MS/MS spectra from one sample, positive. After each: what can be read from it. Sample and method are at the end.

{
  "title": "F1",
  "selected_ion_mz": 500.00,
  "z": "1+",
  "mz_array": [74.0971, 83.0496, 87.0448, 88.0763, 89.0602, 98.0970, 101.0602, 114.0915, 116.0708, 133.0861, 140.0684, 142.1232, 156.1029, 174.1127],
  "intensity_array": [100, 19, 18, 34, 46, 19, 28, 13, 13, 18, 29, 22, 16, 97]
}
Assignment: Fragments with one fitting formula: 174.1127 C8H16NO3+, 142.1232 C8H16NO+, 133.0861 C6H13O3+, 116.0708 C5H10NO2+, 114.0915 C6H12NO+, 101.0602 C5H9O2+, 98.0970 C6H12N+, 89.0602 C4H9O2+, 88.0763 C4H10NO+, 83.0496 C5H7O+, 74.0971 C4H12N+. Often a marker: 133.0861 (polyethylene glycol unit), 89.0602 (polyethylene glycol unit); isomers are possible. No confident formula. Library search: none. RT = 4.0 min

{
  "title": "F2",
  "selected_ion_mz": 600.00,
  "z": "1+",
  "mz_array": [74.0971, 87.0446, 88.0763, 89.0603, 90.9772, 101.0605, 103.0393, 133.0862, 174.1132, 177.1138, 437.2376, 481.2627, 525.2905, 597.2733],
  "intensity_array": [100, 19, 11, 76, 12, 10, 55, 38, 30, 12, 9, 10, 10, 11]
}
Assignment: Fragments with one fitting formula: 174.1132 C8H16NO3+, 133.0862 C6H13O3+, 103.0393 C4H7O3+, 89.0603 C4H9O2+, 88.0763 C4H10NO+, 87.0446 C4H7O2+, 74.0971 C4H12N+. Often a marker: 133.0862 (polyethylene glycol unit), 89.0603 (polyethylene glycol unit); isomers are possible. No confident formula. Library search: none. RT = 4.0 min

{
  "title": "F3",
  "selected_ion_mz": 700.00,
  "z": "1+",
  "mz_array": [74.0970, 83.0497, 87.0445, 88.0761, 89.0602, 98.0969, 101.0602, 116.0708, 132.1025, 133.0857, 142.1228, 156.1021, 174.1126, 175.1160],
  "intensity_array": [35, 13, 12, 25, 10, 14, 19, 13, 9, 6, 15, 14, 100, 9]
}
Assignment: Fragments with one fitting formula: 174.1126 C8H16NO3+, 156.1021 C8H14NO2+, 142.1228 C8H16NO+, 133.0857 C6H13O3+, 132.1025 C6H14NO2+, 116.0708 C5H10NO2+, 101.0602 C5H9O2+, 98.0969 C6H12N+, 89.0602 C4H9O2+, 88.0761 C4H10NO+, 87.0445 C4H7O2+, 83.0497 C5H7O+, 74.0970 C4H12N+. No confident formula. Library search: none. RT = 4.0 min

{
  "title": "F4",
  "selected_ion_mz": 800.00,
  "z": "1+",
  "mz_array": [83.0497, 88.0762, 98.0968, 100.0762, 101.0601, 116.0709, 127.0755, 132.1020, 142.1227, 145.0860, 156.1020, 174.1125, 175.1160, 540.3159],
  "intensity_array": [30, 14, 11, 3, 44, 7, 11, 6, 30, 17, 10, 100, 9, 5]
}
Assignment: Fragments with one fitting formula: 174.1125 C8H16NO3+, 156.1020 C8H14NO2+, 145.0860 C7H13O3+, 142.1227 C8H16NO+, 132.1020 C6H14NO2+, 127.0755 C7H11O2+, 116.0709 C5H10NO2+, 101.0601 C5H9O2+, 98.0968 C6H12N+, 88.0762 C4H10NO+, 83.0497 C5H7O+. No confident formula. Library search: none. RT = 4.0 min

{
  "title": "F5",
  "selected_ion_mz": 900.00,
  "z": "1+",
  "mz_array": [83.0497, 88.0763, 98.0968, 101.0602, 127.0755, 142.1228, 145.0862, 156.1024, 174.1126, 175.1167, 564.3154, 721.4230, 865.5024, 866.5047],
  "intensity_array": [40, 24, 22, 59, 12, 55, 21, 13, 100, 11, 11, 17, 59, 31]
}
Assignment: Fragments with one fitting formula: 174.1126 C8H16NO3+, 156.1024 C8H14NO2+, 145.0862 C7H13O3+, 142.1228 C8H16NO+, 127.0755 C7H11O2+, 101.0602 C5H9O2+, 98.0968 C6H12N+, 88.0763 C4H10NO+, 83.0497 C5H7O+. No confident formula. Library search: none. RT = 4.0 min

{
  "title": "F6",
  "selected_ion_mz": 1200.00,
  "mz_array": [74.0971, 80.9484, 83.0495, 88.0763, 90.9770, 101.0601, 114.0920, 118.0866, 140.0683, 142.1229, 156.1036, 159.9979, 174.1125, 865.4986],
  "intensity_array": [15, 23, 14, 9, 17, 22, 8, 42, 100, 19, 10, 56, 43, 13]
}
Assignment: Fragments with one fitting formula: 174.1125 C8H16NO3+, 142.1229 C8H16NO+, 118.0866 C5H12NO2+, 114.0920 C6H12NO+, 101.0601 C5H9O2+, 88.0763 C4H10NO+, 83.0495 C5H7O+. No confident formula. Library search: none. RT = 4.0 min

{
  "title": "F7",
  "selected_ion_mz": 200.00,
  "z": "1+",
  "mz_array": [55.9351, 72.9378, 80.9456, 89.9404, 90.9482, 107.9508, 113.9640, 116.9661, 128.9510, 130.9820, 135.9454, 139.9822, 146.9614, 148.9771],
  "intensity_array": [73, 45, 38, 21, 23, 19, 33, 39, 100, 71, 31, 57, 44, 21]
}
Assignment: Likely inorganic or metal-containing ion. Confidence 0.80. RT = 4.0 min

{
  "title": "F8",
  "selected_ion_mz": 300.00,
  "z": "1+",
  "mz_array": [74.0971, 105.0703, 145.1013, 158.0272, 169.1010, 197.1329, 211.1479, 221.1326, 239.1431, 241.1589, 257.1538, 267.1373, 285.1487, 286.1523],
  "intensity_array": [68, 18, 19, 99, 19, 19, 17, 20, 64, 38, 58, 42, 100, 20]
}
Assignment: Fragments with one fitting formula: 74.0971 C4H12N+. No confident formula. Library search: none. RT = 4.0 min

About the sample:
MS platform: Q Exactive HF
Preparation in this study: Natural product mixture at 5 ug/mL; Q Exactive HF; acquisition modes DDA, DIA (SWATH-like) and AIF.
Sample metadata: material: mixture of natural product standards; run type: standard; dose: 5 ug/mL; method: data-independent acquisition (DIA/SWATH), Q Exactive HF
Dataset: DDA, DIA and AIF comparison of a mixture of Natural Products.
